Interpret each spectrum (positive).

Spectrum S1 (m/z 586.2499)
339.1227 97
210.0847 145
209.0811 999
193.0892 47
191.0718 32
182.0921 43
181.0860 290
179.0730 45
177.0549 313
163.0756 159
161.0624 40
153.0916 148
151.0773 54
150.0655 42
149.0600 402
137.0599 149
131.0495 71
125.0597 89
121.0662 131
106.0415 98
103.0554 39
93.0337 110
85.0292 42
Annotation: [M+NH4]+ of C27H36O13; a weak lead is Citrusin B, COc1cc(C(O)C(CO)Oc2c(OC)cc(C=CCO)cc2OC)ccc1OC1OC(CO)C(O)C(O)C1O or something close to it. Retention 146 s.
Peak assignments: 85.0292: C4H5O2+ | 93.0337: C6H5O+ | 125.0597: C7H9O2+ | 131.0495: C9H7O+ | 137.0599: C8H9O2+ | 149.0600: C9H9O2+ | 153.0916: C9H13O2+ | 163.0756: C10H11O2+ | 177.0549: C10H9O3+ | 181.0860: C10H13O3+ | 209.0811: C11H13O4+
Possible structures for C27H36O13 [M+NH4]+ (probability): 0.30 Citrusin B, COc1cc(C(O)C(CO)Oc2c(OC)cc(C=CCO)cc2OC)ccc1OC1OC(CO)C(O)C(O)C1O | 0.11 Guaiacylglycerol beta-sinapyl ether 7-O-glucoside, COc1cc(C(OC2OC(CO)C(O)C(O)C2O)C(CO)Oc2c(OC)cc(C=CCO)cc2OC)ccc1O | 0.03 COc1cc(C(O)C(CO)Oc2c(OC)cc(C=CCOC3OC(CO)C(O)C(O)C3O)cc2OC)ccc1O | 0.56 not listed

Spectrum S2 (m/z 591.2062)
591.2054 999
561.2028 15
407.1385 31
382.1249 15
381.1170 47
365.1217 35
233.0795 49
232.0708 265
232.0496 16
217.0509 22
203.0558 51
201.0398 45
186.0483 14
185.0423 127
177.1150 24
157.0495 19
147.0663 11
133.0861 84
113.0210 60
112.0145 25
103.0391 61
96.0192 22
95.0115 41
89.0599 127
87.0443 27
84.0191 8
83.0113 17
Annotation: C27H36NaO13+; most likely C27H36O13 as [M+Na]+. No structure assigned. Retention 146 s.
Peak assignments: 83.0113: C2H4NaO2+ | 87.0443: C4H7O2+ | 89.0599: C4H9O2+ | 103.0391: C4H7O3+ | 113.0210: C3H6NaO3+ | 133.0861: C6H13O3+ | 147.0663: C6H11O4+ | 157.0495: C7H9O4+ | 185.0423: C6H10NaO5+ | 201.0398: C8H9O6+ | 203.0558: C8H11O6+ | 232.0708: C11H13NaO4+• | 233.0795: C11H14NaO4+ | 365.1217: C16H22NaO8+ | 591.2054: precursor
Possible structures for C27H36O13 [M+Na]+ (probability): 0.06 Citrusin B, COc1cc(C(O)C(CO)Oc2c(OC)cc(C=CCO)cc2OC)ccc1OC1OC(CO)C(O)C(O)C1O | 0.05 COc1cc(C(O)C(COC2OC(CO)C(O)C(O)C2O)Oc2c(OC)cc(C=CCO)cc2OC)ccc1O | 0.05 Guaiacylglycerol beta-sinapyl ether 7-O-glucoside, COc1cc(C(OC2OC(CO)C(O)C(O)C2O)C(CO)Oc2c(OC)cc(C=CCO)cc2OC)ccc1O | 0.84 not listed

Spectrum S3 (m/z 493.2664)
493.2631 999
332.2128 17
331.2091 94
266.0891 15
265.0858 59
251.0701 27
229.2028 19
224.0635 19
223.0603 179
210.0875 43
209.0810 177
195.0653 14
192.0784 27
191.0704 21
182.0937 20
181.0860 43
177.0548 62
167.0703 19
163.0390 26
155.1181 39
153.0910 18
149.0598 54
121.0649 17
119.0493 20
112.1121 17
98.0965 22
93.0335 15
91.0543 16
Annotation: Low-mass fragments fit 155.1181 C8H15N2O+, 121.0649 C8H9O+, 112.1121 C7H14N+, 98.0965 C6H12N+, 93.0335 C6H5O+, 91.0543 C7H7+. Retention 148 s.

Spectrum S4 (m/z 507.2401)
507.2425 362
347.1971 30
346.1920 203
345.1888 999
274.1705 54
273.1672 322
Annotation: C21H40NaO12+; most likely C21H40O12 as [M+Na]+. No structure assigned. Retention 148 s.
Peak assignments: 273.1672: C12H26NaO5+ | 345.1888: C15H30NaO7+ (loss of C6H10O5) | 507.2425: precursor

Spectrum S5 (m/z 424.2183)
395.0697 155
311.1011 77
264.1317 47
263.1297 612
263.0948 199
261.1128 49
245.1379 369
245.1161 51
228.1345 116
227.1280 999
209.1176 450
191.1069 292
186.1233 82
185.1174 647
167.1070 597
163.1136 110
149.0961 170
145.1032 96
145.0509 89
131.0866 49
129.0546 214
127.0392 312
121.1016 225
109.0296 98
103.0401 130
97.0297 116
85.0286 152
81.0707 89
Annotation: C18H34NO10+; most likely C18H30O10 as [M+NH4]+. No structure assigned. Retention 148 s.
Peak assignments: 81.0707: C6H9+ | 85.0286: C4H5O2+ | 121.1016: C9H13+ | 127.0392: C6H7O3+ | 129.0546: C6H9O3+ | 131.0866: C10H11+ | 149.0961: C10H13O+ | 167.1070: C10H15O2+ | 185.1174: C10H17O3+ | 191.1069: C12H15O2+ | 209.1176: C12H17O3+ | 227.1280: C12H19O4+ (loss of C6H15NO6) | 245.1379: C12H21O5+ (loss of C6H13NO5) | 261.1128: C15H17O4+ (loss of C3H17NO6)

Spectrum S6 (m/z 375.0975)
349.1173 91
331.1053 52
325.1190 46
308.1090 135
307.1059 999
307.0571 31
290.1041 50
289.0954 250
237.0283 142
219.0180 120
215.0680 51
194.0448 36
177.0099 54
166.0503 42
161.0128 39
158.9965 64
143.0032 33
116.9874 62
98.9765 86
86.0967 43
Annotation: Probably not a sample metabolite as such: iron adduct ion, FeC15H24N2O4Na+. Retention 149 s.

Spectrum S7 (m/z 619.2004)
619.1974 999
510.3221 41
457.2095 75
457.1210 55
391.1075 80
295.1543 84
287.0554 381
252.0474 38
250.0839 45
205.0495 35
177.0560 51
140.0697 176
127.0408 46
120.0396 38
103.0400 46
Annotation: C28H36NaO14+; most likely C28H36O14 as [M+Na]+. No structure assigned. This scan alone may not settle the call. Retention 151 s.
Peak assignments: 103.0400: C4H7O3+ | 205.0495: C11H9O4+ | 250.0839: C13H14O5+• | 287.0554: C15H11O6+ | 295.1543: C16H23O5+ | 391.1075: C12H23O14+ | 619.1974: precursor

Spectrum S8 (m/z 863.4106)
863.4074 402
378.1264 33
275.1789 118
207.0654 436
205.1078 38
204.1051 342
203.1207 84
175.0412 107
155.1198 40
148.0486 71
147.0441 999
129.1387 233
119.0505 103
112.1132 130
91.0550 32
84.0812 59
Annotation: Low-mass fragments fit 129.1387 C7H17N2+, 84.0812 C5H10N+. Retention 152 s.

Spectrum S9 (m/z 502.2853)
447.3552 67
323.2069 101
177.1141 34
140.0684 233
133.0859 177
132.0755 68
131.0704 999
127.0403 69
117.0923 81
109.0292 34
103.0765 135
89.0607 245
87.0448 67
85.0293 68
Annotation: Low-mass fragments fit 133.0859 C6H13O3+, 131.0704 C6H11O3+. Retention 152 s.

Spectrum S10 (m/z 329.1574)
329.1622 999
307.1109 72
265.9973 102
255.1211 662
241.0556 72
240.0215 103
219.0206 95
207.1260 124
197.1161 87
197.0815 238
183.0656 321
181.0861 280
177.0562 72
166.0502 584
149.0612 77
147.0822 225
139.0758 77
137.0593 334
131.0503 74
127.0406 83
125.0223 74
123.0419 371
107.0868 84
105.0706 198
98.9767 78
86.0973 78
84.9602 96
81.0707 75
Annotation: Losses from the precursor: C5H8O4 to 197.1161. Low-mass fragments fit 139.0758 C8H11O2+, 105.0706 C8H9+. Retention 152 s.

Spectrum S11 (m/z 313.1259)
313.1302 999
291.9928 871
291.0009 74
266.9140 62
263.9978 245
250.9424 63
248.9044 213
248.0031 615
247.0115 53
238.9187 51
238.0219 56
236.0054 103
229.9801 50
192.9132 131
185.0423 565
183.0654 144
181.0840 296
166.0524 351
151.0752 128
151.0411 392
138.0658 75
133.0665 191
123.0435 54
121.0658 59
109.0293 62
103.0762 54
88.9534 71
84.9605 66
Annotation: Losses from the precursor: C5H8O4 to 181.0840. Low-mass fragments fit 138.0658 C6H8N3O+. Retention 153 s.

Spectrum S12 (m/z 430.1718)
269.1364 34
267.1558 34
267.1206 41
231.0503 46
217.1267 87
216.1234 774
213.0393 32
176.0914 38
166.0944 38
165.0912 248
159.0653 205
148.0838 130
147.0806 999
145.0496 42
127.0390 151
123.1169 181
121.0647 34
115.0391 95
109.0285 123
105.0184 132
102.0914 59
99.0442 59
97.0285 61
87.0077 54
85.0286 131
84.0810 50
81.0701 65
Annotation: Ion formula probably C19H28NO10+. Retention 153 s.
Peak assignments: 81.0701: C6H9+ | 85.0286: C4H5O2+ | 87.0077: C3H3O3+ | 97.0285: C5H5O2+ | 99.0442: C5H7O2+ | 105.0184: C3H5O4+ | 109.0285: C6H5O2+ | 115.0391: C5H7O3+ | 123.1169: C9H15+ | 127.0390: C6H7O3+ | 145.0496: C6H9O4+ | 147.0806: C10H11O+ | 159.0653: C7H11O4+ | 165.0912: C10H13O2+ | 216.1234: C10H18NO4+ | 231.0503: C9H11O7+ (loss of C10H17NO3)

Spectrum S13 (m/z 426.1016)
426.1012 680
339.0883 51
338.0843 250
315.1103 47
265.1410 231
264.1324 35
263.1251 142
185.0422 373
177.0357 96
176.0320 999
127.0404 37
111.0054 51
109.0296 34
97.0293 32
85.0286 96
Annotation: C16H21NNaO11+; most likely C16H21NO11 as [M+Na]+. No structure assigned. Retention 153 s.
Peak assignments: 85.0286: C4H5O2+ | 111.0054: C3H4NaO3+ | 176.0320: C7H7NNaO3+ | 185.0422: C6H10NaO5+ | 263.1251: C13H20NaO4+ (loss of C3HNO7) | 338.0843: C13H17NNaO8+ (loss of C3H4O3) | 426.1012: precursor

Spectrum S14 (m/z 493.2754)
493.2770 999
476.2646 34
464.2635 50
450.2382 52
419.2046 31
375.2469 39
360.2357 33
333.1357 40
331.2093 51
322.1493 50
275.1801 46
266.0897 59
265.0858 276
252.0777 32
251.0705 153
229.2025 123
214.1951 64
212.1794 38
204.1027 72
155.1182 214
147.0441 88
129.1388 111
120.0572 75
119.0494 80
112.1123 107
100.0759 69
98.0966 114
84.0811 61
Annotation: Low-mass fragments fit 155.1182 C8H15N2O+, 129.1388 C7H17N2+, 112.1123 C7H14N+, 100.0759 C5H10NO+, 98.0966 C6H12N+, 84.0811 C5H10N+. Retention 154 s.

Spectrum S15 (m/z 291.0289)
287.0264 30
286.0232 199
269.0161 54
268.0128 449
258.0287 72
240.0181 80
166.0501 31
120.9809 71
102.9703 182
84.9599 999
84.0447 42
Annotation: Probably not a sample metabolite as such: calcium adduct ion, CaC11H11N2O5+. Retention 154 s.

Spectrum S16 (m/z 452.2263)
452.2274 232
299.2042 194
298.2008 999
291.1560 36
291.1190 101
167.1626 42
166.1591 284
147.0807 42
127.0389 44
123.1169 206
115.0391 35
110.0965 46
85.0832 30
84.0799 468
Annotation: [M+Na]+ of C21H35NO8; best candidate, uncertain: COC(=O)CCC(=O)OCCN1C(C)(C)CC(OC(=O)CCC(=O)OC)CC1(C)C. Retention 155 s.
Peak assignments: 84.0799: C5H10N+ | 110.0965: C7H12N+ | 123.1169: C9H15+ | 127.0389: C6H7O3+ | 147.0807: C10H11O+ | 166.1591: C11H20N+ | 298.2008: C16H28NO4+ (loss of C5H7NaO4) | 452.2274: precursor
Possible structures for C21H35NO8 [M+Na]+ (probability): 0.51 COC(=O)CCC(=O)OCCN1C(C)(C)CC(OC(=O)CCC(=O)OC)CC1(C)C | 0.49 not listed

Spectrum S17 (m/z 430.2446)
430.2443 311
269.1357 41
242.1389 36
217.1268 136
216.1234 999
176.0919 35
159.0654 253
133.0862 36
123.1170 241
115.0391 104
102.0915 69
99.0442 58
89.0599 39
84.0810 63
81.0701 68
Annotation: [M+H]+ of C21H35NO8, probably COC(=O)CCC(=O)OCCN1C(C)(C)CC(OC(=O)CCC(=O)OC)CC1(C)C. Class: Carboxylic acids and derivatives. Retention 156 s.
Peak assignments: 81.0701: C6H9+ | 84.0810: C5H10N+ tetrahydropyridinium (piperidine type) | 99.0442: C5H7O2+ | 102.0915: C5H12NO+ | 115.0391: C5H7O3+ | 123.1170: C9H15+ | 159.0654: C7H11O4+ | 216.1234: C10H18NO4+ | 430.2443: precursor
Possible structures for C21H35NO8 [M+H]+ (probability): 0.78 COC(=O)CCC(=O)OCCN1C(C)(C)CC(OC(=O)CCC(=O)OC)CC1(C)C | 0.22 not listed

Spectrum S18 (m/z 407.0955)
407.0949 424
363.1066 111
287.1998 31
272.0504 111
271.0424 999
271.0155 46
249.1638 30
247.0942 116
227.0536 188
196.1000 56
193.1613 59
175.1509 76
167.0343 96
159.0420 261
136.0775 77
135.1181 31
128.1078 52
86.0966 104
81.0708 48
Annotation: Losses from the precursor: CO2 to 363.1066. Low-mass fragments fit 86.0966 C5H12N+. Retention 156 s.

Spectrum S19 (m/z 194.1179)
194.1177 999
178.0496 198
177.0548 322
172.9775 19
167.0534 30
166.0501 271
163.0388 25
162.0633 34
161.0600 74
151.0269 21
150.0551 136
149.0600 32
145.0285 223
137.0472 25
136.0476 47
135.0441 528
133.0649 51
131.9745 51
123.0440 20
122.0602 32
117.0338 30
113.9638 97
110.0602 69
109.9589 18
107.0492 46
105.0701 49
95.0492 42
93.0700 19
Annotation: Ion formula probably C11H16NO2+. Retention 156 s.

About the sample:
Species: Zea mays with Bacillus subtilis
Instrument: Q-Exactive
Preparation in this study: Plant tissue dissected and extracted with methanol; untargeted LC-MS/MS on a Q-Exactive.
Treatment: Bacillus subtilis inoculation
Extract: methanol
Material: corn plant tissue
Study: Corn-Bacillus Interaction V
MassIVE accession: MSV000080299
